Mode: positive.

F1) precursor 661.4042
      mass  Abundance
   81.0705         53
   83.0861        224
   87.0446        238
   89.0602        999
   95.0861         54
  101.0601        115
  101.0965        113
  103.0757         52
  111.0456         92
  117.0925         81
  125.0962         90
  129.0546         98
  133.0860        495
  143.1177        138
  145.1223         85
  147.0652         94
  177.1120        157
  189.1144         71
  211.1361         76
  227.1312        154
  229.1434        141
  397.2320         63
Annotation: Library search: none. No formula scored well. Small ions: 103.0757 C5H11O2+, 101.0965 C6H13O+, 101.0601 C5H9O2+, 95.0861 C7H11+, 89.0602 C4H9O2+, 87.0446 C4H7O2+, 83.0861 C6H11+, 81.0705 C6H9+. RT = 4.8 min

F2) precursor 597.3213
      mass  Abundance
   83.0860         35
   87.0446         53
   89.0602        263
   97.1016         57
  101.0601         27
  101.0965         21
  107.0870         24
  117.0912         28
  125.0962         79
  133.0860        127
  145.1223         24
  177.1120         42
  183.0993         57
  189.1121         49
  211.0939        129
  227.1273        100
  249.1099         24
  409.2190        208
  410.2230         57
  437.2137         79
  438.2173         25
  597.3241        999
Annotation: Best ion formula, uncertain: C29H50NaO11+. RT = 4.8 min.
Peak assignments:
  597.3241 = precursor
  437.2137 = C21H34NaO8+
  409.2190 = C20H34NaO7+
  249.1099 = C12H18NaO4+
  227.1273 = C12H19O4+
  211.0939 = C9H16NaO4+
  189.1121 = C9H17O4+
  183.0993 = C8H16NaO3+
  177.1120 = C8H17O4+
  145.1223 = C8H17O2+
  125.0962 = C8H13O+
  117.0912 = C6H13O2+
  101.0965 = C6H13O+
  101.0601 = C5H9O2+
  97.1016 = C7H13+
  89.0602 = C4H9O2+
  87.0446 = C4H7O2+
  83.0860 = C6H11+

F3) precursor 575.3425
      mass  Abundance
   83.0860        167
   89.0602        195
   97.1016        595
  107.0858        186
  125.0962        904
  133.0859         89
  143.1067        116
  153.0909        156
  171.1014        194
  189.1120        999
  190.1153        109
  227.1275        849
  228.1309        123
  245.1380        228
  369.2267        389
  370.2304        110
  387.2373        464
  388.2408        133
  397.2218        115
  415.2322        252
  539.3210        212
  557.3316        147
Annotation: Best ion formula, uncertain: C29H51O11+. RT = 4.8 min.
Peak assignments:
  557.3316 = C29H49O10+ (H2O lost)
  539.3210 = C29H47O9+ (2 H2O lost)
  415.2322 = C21H35O8+
  397.2218 = C21H33O7+
  387.2373 = C20H35O7+
  369.2267 = C20H33O6+
  245.1380 = C12H21O5+
  227.1275 = C12H19O4+
  189.1120 = C9H17O4+
  171.1014 = C9H15O3+
  153.0909 = C9H13O2+
  143.1067 = C8H15O2+
  125.0962 = C8H13O+
  107.0858 = C8H11+
  97.1016 = C7H13+
  89.0602 = C4H9O2+
  83.0860 = C6H11+

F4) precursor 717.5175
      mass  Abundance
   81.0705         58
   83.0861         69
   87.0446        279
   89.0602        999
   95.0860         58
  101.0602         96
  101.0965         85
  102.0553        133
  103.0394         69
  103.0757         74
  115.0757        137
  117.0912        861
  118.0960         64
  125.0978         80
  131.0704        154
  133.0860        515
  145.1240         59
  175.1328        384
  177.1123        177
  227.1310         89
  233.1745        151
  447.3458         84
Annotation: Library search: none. Ranked ion formulas (unconfirmed): C38H74N2O8P+ (score 0.22, explains 91%). Small ions: 115.0757 C6H11O2+, 103.0757 C5H11O2+, 103.0394 C4H7O3+, 102.0553 C4H8NO2+, 101.0965 C6H13O+, 101.0602 C5H9O2+, 95.0860 C7H11+, 89.0602 C4H9O2+, 87.0446 C4H7O2+, 83.0861 C6H11+, 81.0705 C6H9+. RT = 4.8 min

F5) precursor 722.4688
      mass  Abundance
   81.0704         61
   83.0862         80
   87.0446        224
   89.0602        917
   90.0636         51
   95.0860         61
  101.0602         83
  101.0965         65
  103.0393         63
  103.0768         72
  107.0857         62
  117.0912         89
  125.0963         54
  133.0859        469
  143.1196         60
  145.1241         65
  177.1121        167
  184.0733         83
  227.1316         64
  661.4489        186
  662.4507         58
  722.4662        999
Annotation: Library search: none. Ranked ion formulas (unconfirmed): C36H68NO13+ (score 0.28, explains 82%). Small ions: 107.0857 C8H11+, 103.0393 C4H7O3+, 101.0965 C6H13O+, 101.0602 C5H9O2+, 95.0860 C7H11+, 89.0602 C4H9O2+, 87.0446 C4H7O2+, 83.0862 C6H11+, 81.0704 C6H9+. RT = 4.8 min

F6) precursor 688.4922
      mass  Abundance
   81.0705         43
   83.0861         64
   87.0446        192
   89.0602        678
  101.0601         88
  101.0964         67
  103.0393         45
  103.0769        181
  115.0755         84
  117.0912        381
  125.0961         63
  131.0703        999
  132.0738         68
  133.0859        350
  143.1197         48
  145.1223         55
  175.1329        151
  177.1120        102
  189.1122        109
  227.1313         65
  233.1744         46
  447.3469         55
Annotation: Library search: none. Ranked ion formulas (unconfirmed): C37H71NO8P+ (score 0.62, explains 88%). If right, neutral C37H70NO8P, [M+H]+. Under C37H71NO8P+: assigned ions: 447.3469 C28H47O4+, 233.1744 C12H25O4+, 189.1122 C9H17O4+, 175.1329 C9H19O3+, 145.1223 C8H17O2+, 131.0703 C6H11O3+, 125.0961 C8H13O+, 117.0912 C6H13O2+, 115.0755 C6H11O2+, 103.0393 C4H7O3+, 101.0964 C6H13O+, 101.0601 C5H9O2+, 87.0446 C4H7O2+, 83.0861 C6H11+, 81.0705 C6H9+. RT = 4.9 min

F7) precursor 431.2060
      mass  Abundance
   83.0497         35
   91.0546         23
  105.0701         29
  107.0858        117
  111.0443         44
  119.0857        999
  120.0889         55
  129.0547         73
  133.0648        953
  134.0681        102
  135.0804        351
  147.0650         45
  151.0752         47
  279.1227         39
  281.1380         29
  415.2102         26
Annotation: Best ion formula, uncertain: C24H31O7+. RT = 4.9 min.
Peak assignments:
  151.0752 = C9H11O2+
  147.0650 = C6H11O4+
  135.0804 = C9H11O+
  133.0648 = C9H9O+
  129.0547 = C6H9O3+
  119.0857 = C9H11+
  111.0443 = C6H7O2+
  107.0858 = C8H11+

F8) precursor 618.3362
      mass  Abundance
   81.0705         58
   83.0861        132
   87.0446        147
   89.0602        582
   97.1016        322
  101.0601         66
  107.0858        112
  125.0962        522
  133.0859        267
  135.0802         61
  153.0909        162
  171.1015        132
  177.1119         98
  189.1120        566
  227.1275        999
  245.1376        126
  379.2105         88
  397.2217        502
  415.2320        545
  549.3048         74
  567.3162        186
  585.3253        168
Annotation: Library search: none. No formula scored well. Small ions: 107.0858 C8H11+, 101.0601 C5H9O2+, 97.1016 C7H13+, 89.0602 C4H9O2+, 87.0446 C4H7O2+, 83.0861 C6H11+, 81.0705 C6H9+. RT = 4.9 min

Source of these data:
Organism or sample type: Homo sapiens
Acquired on: Q Exactive
Study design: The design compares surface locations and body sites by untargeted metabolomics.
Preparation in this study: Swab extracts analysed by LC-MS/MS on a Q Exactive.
Material: skin swab
Area: right
Title: MS Human habitat Group 3
Tags: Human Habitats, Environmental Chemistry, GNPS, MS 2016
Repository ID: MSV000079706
